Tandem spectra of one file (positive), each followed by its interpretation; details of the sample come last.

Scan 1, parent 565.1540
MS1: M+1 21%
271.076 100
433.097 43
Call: Best ion formula, uncertain: C26H29O14+. This scan alone may not settle the call. It comes off at 45.3 min. Collision energy 35.
Peak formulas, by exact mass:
- m/z 433.097 C17H21O13+
- m/z 271.076 C19H11O2+

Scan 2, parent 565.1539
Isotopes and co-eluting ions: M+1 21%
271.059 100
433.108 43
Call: Best ion formula, uncertain: C26H29O14+. This scan alone may not settle the call. It comes off at 45.4 min. Collision energy 35.

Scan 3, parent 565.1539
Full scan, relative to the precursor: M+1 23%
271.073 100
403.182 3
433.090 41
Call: Best ion formula, uncertain: C26H29O14+. This scan alone may not settle the call. Some main peaks are unassigned, so the spectrum may be mixed. It comes off at 45.4 min. Collision energy 35.

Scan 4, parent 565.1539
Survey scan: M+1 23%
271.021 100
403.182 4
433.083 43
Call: Composition C26H29O14+; not identified further. This scan alone may not settle the call. It comes off at 45.4 min. Collision energy 35.

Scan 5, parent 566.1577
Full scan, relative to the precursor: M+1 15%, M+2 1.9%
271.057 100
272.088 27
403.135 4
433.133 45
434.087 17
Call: Best ion formula, uncertain: C26H29O14+. What was isolated is the M+1 isotope of that ion. It comes off at 45.4 min. Collision energy 35.

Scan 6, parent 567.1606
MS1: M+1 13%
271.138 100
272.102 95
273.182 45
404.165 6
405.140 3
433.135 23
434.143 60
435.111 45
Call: Best ion formula, uncertain: C26H29O14+. What was isolated is the M+2 isotope of that ion. It comes off at 45.4 min. Collision energy 35.

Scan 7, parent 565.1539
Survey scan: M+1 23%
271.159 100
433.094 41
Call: Composition C26H29O14+; not identified further. This scan alone may not settle the call. Some main peaks are unassigned, so the spectrum may be mixed. It comes off at 45.5 min. Collision energy 35.

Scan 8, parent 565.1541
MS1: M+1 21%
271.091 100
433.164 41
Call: Composition C26H29O14+; not identified further. This scan alone may not settle the call. Some main peaks are unassigned, so the spectrum may be mixed. It comes off at 45.5 min. Collision energy 35.

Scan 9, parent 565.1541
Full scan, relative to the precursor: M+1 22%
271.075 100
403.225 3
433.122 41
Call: Best ion formula, uncertain: C26H29O14+. It comes off at 45.5 min. Collision energy 35.
Peak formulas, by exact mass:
- m/z 271.075 C19H11O2+
Candidates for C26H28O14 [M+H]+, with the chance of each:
- 0.18 CC(=O)OCC1OC(OC2=CC(=O)c3c(O)c(C)c(C)c(O)c3C2=O)C(OC(C)=O)C(OC(C)=O)C1OC(C)=O
- 0.82 none of these

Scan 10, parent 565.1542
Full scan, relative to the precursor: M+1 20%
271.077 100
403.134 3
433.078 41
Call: Best ion formula, uncertain: C26H29O14+. This scan alone may not settle the call. It comes off at 45.6 min. Collision energy 35.

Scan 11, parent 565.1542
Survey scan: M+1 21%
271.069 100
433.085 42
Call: Best ion formula, uncertain: C26H29O14+. This scan alone may not settle the call. Some main peaks are unassigned, so the spectrum may be mixed. It comes off at 45.6 min. Collision energy 35.

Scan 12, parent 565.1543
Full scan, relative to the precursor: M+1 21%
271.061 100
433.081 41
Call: Best ion formula, uncertain: C26H29O14+. It comes off at 45.6 min. Collision energy 35.
Peak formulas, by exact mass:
- m/z 271.061 C15H11O5+
Candidates, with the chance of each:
- 0.26 Apiin, O=c1cc(-c2ccc(O)cc2)oc2cc(OC3OC(CO)C(O)C(O)C3OC3OCC(O)(CO)C3O)cc(O)c12 as [M+H]+
- 0.04 Pelargonidin 3-lathyroside, OCC1OC(Oc2cc3c(O)cc(O)cc3[o+]c2-c2ccc(O)cc2)C(OC2OCC(O)C(O)C2O)C(O)C1O as [M]+
- 0.70 none of these

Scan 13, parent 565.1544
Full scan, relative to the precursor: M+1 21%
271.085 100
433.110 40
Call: Best ion formula, uncertain: C26H29O14+. This scan alone may not settle the call. Some main peaks are unassigned, so the spectrum may be mixed. It comes off at 45.7 min. Collision energy 35.

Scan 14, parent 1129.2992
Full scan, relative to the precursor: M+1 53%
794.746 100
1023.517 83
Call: Composition C52H57O28+; not identified further. Another ion of the same compound would help confirm this. Some main peaks are unassigned, so the spectrum may be mixed. It comes off at 45.7 min. Collision energy 35.

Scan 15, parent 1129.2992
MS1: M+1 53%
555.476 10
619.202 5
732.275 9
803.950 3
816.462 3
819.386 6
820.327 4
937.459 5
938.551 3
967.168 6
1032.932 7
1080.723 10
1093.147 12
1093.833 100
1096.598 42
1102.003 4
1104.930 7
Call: Composition C52H57O28+; not identified further. Another ion of the same compound would help confirm this. Some main peaks are unassigned, so the spectrum may be mixed. It comes off at 45.7 min. Collision energy 35.

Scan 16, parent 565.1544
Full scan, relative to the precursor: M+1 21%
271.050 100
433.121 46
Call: Composition C26H29O14+; not identified further. This scan alone may not settle the call. Some main peaks are unassigned, so the spectrum may be mixed. It comes off at 45.7 min. Collision energy 35.

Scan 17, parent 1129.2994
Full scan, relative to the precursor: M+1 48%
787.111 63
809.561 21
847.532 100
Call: Composition C52H57O28+; not identified further. Another ion of the same compound would help confirm this. Some main peaks are unassigned, so the spectrum may be mixed. It comes off at 45.7 min. Collision energy 35.

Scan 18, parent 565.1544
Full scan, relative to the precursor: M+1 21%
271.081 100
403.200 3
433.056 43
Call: Best ion formula, uncertain: C26H29O14+. It comes off at 45.8 min. Collision energy 35.
Peak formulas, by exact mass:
- m/z 433.056 C23H13O9+
- m/z 271.081 C12H15O7+

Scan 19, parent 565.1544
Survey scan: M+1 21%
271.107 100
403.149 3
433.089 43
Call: Composition C26H29O14+; not identified further. This scan alone may not settle the call. Some main peaks are unassigned, so the spectrum may be mixed. It comes off at 45.8 min. Collision energy 35.

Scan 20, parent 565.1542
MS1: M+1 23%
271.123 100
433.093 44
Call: Best ion formula, uncertain: C26H29O14+. This scan alone may not settle the call. Some main peaks are unassigned, so the spectrum may be mixed. It comes off at 45.8 min. Collision energy 35.

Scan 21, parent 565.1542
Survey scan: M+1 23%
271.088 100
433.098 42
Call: Composition C26H29O14+; not identified further. This scan alone may not settle the call. Some main peaks are unassigned, so the spectrum may be mixed. It comes off at 45.9 min. Collision energy 35.

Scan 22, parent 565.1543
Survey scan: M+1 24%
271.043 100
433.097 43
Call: Best ion formula, uncertain: C26H29O14+. This scan alone may not settle the call. It comes off at 46.0 min. Collision energy 35.

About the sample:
Listed for the study as a whole: Petroselinum crispum, blank sample
Acquired on: LTQ-FT (Thermo Fisher Scientific)
This injection: tissue: shoot; cultivar: Paramount; organism: Petroselinum crispum
Title: LC-MS analysis of parsley
